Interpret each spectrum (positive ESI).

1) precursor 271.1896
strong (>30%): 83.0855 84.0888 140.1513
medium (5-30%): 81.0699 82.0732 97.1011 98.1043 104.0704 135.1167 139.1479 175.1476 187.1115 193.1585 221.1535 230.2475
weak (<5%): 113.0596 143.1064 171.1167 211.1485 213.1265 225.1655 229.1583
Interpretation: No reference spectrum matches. No confident formula. By mass alone: 139.1479 C10H19+, 135.1167 C10H15+, 97.1011 C7H13+, 83.0855 C6H11+, 81.0699 C6H9+. Retention 9.5 min.

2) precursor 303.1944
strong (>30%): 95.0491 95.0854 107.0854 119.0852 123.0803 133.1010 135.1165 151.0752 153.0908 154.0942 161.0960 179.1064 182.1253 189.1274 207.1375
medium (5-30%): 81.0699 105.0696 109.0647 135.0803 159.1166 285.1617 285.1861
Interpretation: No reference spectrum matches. No confident formula. By mass alone: 159.1166 C12H15+, 153.0908 C9H13O2+, 151.0752 C9H11O2+, 135.1165 C10H15+, 135.0803 C9H11O+, 123.0803 C8H11O+, 119.0852 C9H11+, 109.0647 C7H9O+, 107.0854 C8H11+, 105.0696 C8H9+, 95.0854 C7H11+, 95.0491 C6H7O+, 81.0699 C6H9+. Retention 9.5 min.

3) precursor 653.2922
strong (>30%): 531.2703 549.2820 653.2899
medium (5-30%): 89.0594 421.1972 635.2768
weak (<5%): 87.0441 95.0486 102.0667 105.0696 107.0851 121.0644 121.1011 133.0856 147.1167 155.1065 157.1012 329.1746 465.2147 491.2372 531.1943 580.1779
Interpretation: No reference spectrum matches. No confident formula. By mass alone: 89.0594 C4H9O2+. Retention 9.6 min.

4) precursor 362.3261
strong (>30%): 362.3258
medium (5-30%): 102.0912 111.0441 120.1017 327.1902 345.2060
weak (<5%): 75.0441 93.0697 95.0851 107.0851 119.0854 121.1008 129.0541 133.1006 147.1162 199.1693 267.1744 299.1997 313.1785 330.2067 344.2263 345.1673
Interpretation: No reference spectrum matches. No confident formula. By mass alone: 147.1162 C11H15+, 129.0541 C6H9O3+, 121.1008 C9H13+, 120.1017 C5H14NO2+, 119.0854 C9H11+, 111.0441 C6H7O2+, 107.0851 C8H11+, 102.0912 C5H12NO+, 95.0851 C7H11+, 93.0697 C7H9+, 75.0441 C3H7O2+. Retention 9.6 min.

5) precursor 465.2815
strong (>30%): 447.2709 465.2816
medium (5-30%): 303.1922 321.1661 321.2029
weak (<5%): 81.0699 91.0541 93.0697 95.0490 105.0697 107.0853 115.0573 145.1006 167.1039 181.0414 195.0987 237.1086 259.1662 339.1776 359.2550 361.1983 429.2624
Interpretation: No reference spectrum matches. No confident formula. By mass alone: 93.0697 C7H9+. Retention 9.6 min.

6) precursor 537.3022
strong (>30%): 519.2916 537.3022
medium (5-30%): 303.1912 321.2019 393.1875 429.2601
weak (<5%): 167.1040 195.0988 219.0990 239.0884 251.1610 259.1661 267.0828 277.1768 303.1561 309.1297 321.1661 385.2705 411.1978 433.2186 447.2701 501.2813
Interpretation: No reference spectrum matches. No confident formula. Retention 9.6 min.

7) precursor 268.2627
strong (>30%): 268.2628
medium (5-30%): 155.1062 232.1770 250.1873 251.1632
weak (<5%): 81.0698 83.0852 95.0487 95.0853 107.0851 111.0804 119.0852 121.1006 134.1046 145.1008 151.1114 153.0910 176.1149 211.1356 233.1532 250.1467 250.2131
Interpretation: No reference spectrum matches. No confident formula. By mass alone: 111.0804 C7H11O+, 95.0853 C7H11+, 83.0852 C6H11+, 81.0698 C6H9+. Retention 9.6 min.

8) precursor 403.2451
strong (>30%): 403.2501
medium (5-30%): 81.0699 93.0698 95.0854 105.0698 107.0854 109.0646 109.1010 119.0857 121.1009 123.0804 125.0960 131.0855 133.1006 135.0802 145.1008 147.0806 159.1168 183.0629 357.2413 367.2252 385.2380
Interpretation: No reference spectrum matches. No confident formula. By mass alone: 159.1168 C12H15+, 135.0802 C9H11O+, 131.0855 C10H11+, 125.0960 C8H13O+, 123.0804 C8H11O+, 121.1009 C9H13+, 119.0857 C9H11+, 109.1010 C8H13+, 109.0646 C7H9O+, 107.0854 C8H11+, 105.0698 C8H9+, 95.0854 C7H11+, 93.0698 C7H9+, 81.0699 C6H9+. Retention 9.6 min.
